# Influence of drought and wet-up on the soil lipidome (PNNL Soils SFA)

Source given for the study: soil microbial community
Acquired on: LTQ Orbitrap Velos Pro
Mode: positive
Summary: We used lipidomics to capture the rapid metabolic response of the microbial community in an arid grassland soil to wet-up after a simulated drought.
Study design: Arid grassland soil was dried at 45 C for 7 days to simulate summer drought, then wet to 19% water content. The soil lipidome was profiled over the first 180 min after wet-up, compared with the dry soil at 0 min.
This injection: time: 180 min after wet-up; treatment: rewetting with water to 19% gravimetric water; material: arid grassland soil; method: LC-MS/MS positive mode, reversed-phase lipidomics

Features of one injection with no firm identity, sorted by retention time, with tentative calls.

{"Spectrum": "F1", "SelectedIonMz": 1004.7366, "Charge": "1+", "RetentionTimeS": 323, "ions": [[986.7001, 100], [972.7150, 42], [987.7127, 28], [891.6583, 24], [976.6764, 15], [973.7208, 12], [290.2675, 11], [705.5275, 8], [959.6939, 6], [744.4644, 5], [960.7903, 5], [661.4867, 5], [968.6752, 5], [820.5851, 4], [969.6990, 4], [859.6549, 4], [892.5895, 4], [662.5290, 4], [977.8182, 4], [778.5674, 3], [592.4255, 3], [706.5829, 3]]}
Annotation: Neutral losses: NH3 to 987.7127. Fragment formulas: 987.7127 C58H99O12+, 969.6990 C58H97O11+, 705.5275 C42H73O8+, 661.4867 C36H69O10+, 290.2675 C16H36NO3+. A weak lead: Hex2Cer 46:5;O2, C58H103NO13, [M+H-H2O]+. (p = 0.56)

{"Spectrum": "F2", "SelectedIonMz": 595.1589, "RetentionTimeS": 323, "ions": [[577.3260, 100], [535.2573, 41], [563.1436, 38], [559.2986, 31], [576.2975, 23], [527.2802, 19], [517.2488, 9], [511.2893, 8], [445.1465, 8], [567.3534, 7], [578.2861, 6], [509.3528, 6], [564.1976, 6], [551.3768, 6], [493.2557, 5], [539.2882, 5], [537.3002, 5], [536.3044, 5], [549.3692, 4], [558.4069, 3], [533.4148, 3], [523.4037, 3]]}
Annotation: Ion formula probably C34H27O10+. This scan alone may not settle the call. Some main peaks are unassigned, so the spectrum may be mixed.

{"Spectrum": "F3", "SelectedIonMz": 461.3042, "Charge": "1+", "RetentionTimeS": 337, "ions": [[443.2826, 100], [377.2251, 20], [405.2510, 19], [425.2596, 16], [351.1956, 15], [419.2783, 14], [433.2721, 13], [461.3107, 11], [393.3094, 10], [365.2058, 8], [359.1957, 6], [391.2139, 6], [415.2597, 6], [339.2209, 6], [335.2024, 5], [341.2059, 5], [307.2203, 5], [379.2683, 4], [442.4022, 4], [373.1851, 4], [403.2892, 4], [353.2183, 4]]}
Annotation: Neutral losses: C2H4 to 433.2721. Ion formula probably C31H41O3+. Possibly formed in the source. Some main peaks are unassigned, so the spectrum may be mixed.

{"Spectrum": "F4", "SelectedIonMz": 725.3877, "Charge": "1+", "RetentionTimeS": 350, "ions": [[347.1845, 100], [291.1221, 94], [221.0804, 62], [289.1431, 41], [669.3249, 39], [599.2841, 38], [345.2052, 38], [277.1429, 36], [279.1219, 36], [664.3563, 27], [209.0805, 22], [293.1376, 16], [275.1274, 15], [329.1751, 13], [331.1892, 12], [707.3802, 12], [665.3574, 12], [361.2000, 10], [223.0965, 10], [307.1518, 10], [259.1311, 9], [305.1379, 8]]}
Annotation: Neutral losses: C4H8 to 669.3249. Tentative formulas, best first: C41H57O11+ 0.83; C42H53N4O7+ 0.09. Top candidate: [M+H]+ of C41H56O11. Assuming C41H57O11+: fragments: 347.1845 C20H27O5+, 291.1221 C16H19O5+, 289.1431 C17H21O4+, 221.0804 C12H13O4+. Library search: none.

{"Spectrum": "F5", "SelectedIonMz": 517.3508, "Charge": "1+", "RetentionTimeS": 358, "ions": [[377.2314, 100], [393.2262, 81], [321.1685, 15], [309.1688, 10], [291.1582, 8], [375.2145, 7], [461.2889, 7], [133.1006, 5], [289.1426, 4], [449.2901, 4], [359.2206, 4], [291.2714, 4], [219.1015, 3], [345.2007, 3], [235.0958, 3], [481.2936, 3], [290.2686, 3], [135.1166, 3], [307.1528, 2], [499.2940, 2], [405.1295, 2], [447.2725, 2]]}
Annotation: Assigned ions: 393.2262 C22H33O6+, 377.2314 C22H33O5+, 321.1685 C18H25O5+, 309.1688 C17H25O5+. Likely formula C31H48O6 ([M+H]+, ion C31H49O6+). (p = 0.89)

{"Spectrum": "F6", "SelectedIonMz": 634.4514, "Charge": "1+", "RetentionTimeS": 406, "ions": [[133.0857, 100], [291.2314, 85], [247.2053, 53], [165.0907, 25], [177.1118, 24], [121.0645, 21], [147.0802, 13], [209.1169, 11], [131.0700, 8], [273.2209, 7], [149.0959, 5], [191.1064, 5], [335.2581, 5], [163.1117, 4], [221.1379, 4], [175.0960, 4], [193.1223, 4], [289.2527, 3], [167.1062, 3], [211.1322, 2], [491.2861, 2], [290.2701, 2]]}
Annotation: Assigned ions: 291.2314 C19H31O2+, 247.2053 C17H27O+, 177.1118 C8H17O4+, 165.0907 C10H13O2+, 133.0857 C6H13O3+, 121.0645 C8H9O+. [M+NH4]+ of C33H60O10; best candidate, uncertain: Nonoxynol-9, CCCCCCCCCc1ccc(OCCOCCOCCOCCOCCOCCOCCOCCOCCO)cc1. Class: Phenol ethers. (p = 0.52).
Chance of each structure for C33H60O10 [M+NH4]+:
- Nonoxynol-9, CCCCCCCCCc1ccc(OCCOCCOCCOCCOCCOCCOCCOCCOCCO)cc1 0.52
- CCC(C)CCC(CC)c1ccc(OCCOCCOCCOCCOCCOCCOCCOCCOCCO)cc1 0.07
- CCC(C)CC(C)(CC)c1ccc(OCCOCCOCCOCCOCCOCCOCCOCCOCCO)cc1 0.06
- CCCCCCC(C)(C)c1ccc(OCCOCCOCCOCCOCCOCCOCCOCCOCCO)cc1 0.05
- none of these 0.30

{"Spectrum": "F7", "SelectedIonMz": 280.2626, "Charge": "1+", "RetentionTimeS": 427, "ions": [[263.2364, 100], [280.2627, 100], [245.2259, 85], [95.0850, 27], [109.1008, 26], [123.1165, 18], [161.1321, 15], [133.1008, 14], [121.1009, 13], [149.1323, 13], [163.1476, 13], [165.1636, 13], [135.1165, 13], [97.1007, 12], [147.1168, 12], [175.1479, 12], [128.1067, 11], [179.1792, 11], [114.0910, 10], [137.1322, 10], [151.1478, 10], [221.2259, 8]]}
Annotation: Neutral losses: NH3 to 263.2364, H2O + NH3 to 245.2259. A weak lead: FA 18:2 amide, C18H33NO, [M+H]+. (p = 0.65)

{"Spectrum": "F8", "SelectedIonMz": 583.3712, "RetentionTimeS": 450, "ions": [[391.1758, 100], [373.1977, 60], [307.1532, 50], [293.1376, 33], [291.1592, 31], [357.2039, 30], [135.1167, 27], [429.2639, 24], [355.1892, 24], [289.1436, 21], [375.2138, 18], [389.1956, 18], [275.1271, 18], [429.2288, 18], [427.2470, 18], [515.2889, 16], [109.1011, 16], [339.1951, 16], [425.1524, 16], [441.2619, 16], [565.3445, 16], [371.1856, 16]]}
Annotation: By mass alone: 135.1167 C10H15+, 109.1011 C8H13+. No confident formula. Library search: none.

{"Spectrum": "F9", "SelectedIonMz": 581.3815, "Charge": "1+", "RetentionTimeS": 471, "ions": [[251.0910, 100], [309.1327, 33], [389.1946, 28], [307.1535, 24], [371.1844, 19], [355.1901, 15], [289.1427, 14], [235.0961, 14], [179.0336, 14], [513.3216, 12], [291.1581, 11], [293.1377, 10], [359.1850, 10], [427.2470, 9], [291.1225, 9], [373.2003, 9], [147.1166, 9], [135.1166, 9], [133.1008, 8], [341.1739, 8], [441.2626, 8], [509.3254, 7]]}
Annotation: Ion formula probably C36H53O6+. (p = 0.58)

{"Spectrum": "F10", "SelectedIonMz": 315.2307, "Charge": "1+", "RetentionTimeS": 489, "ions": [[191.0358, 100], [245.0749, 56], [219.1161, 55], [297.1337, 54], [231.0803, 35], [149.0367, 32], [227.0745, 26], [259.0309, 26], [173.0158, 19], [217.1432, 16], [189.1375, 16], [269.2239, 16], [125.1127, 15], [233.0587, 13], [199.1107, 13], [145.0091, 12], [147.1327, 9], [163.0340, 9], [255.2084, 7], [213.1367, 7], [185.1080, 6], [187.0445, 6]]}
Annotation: Ion formula probably C21H31O2+. This scan alone may not settle the call. Some main peaks are unassigned, so the spectrum may be mixed.

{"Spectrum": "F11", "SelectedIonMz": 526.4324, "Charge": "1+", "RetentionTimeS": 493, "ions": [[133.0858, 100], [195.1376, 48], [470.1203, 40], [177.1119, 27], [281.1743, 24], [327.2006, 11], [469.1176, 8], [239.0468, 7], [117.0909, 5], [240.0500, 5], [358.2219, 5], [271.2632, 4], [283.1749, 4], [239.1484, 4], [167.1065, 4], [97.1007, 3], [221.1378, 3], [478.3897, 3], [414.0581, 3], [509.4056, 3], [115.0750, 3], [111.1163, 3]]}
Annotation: By mass alone: 133.0858 C6H13O3+, 117.0909 C6H13O2+. Possible markers: 133.0858 (polyethylene glycol unit). No confident formula. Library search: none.

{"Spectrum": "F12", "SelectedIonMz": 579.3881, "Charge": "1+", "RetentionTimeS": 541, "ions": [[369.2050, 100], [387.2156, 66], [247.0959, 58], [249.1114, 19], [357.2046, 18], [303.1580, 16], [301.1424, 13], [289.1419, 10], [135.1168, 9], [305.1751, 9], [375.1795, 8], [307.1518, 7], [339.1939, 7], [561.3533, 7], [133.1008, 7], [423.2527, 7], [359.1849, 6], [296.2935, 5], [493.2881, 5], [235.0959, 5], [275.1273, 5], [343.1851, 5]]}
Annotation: By mass alone: 135.1168 C10H15+, 133.1008 C10H13+. No confident formula. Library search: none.

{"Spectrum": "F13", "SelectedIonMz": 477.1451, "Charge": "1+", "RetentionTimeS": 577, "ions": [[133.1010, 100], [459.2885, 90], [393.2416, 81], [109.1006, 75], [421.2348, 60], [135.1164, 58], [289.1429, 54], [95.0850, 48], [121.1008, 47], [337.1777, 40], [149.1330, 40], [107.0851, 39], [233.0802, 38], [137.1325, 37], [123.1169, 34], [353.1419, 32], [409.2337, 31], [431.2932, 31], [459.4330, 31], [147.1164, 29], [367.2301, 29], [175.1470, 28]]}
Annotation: By mass alone: 135.1164 C10H15+, 133.1010 C10H13+, 121.1008 C9H13+, 109.1006 C8H13+, 95.0850 C7H11+. No confident formula. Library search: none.

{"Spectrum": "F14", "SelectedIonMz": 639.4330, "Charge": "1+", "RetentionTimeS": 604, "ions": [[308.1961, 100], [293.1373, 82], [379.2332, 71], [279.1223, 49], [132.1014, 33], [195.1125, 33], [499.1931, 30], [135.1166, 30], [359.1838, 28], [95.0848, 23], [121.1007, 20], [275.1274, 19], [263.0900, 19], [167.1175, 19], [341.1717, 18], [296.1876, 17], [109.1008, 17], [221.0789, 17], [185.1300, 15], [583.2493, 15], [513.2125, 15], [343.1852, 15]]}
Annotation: By mass alone: 167.1175 C9H15N2O+, 135.1166 C10H15+, 132.1014 C6H14NO2+, 121.1007 C9H13+, 95.0848 C7H11+. Tentative formulas, best first: C36H60N2NaO6+ 0.08. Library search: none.

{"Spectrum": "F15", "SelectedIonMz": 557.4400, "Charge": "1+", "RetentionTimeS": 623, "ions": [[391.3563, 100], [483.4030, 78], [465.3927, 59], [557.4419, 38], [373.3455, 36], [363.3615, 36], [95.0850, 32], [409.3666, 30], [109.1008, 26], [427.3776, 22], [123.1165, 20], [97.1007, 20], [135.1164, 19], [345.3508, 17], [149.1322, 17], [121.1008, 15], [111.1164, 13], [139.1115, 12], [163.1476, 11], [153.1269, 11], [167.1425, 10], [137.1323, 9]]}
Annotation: Ion formula probably C32H61O7+. (p = 0.56)

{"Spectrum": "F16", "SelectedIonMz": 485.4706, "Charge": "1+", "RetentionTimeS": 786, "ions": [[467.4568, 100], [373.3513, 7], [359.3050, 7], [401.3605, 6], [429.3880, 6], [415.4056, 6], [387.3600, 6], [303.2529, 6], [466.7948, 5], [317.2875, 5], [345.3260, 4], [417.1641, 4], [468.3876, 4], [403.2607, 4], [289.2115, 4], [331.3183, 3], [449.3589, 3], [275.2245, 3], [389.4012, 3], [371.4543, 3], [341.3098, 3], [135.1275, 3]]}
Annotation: Ion formula probably C34H61O+. This scan alone may not settle the call.

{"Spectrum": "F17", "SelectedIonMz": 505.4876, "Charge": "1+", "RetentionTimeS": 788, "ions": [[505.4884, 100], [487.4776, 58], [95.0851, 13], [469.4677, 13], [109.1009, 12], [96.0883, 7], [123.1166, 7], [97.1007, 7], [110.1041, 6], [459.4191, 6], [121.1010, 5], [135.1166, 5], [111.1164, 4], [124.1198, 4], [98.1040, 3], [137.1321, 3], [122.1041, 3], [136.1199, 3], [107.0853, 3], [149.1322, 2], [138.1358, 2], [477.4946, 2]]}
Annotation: Neutral losses: H2O to 487.4776, 2 H2O to 469.4677. Ion formula probably C34H63O2+. What was isolated is the M+2 isotope of that ion.

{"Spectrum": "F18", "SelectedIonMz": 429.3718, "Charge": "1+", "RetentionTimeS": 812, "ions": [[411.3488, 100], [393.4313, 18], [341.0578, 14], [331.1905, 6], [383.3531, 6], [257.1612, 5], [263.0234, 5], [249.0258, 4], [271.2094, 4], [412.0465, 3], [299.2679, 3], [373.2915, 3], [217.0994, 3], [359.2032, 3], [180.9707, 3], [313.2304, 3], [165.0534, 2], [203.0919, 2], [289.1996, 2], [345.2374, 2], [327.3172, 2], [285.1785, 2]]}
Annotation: The ion is C29H49O2+. This scan alone may not settle the call. Some main peaks are unassigned, so the spectrum may be mixed.

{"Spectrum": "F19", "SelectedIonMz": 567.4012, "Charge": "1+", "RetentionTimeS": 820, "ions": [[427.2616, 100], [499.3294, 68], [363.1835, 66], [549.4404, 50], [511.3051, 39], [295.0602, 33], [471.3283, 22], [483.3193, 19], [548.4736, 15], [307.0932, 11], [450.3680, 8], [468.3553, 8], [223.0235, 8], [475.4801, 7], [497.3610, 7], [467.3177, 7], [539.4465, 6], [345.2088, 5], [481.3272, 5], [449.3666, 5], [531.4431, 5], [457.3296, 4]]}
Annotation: The ion is C36H55O5+. This scan alone may not settle the call. Some main peaks are unassigned, so the spectrum may be mixed.

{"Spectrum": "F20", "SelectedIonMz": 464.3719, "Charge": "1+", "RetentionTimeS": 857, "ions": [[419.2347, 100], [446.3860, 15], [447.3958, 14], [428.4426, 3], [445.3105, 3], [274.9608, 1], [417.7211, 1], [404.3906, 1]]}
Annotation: Ion formula probably C28H50NO4+. Some main peaks are unassigned, so the spectrum may be mixed.

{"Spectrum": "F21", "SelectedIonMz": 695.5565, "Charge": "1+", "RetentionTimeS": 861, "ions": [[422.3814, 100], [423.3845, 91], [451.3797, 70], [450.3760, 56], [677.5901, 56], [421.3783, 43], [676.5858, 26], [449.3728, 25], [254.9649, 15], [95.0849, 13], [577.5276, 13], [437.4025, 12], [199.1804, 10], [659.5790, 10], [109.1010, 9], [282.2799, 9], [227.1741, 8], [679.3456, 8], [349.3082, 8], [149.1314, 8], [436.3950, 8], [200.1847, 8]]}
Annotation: Reads as inorganic or metal-containing ion. This scan alone may not settle the call. (p = 0.76)

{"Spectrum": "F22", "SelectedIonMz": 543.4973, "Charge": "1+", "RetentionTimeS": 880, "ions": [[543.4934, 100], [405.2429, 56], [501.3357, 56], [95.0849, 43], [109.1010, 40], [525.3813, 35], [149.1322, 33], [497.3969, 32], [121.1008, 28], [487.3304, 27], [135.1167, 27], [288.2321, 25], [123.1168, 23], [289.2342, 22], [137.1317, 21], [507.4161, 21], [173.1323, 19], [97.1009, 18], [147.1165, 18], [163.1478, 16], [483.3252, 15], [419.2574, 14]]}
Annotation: By mass alone: 149.1322 C11H17+, 135.1167 C10H15+, 121.1008 C9H13+, 109.1010 C8H13+, 95.0849 C7H11+. No confident formula. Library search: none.
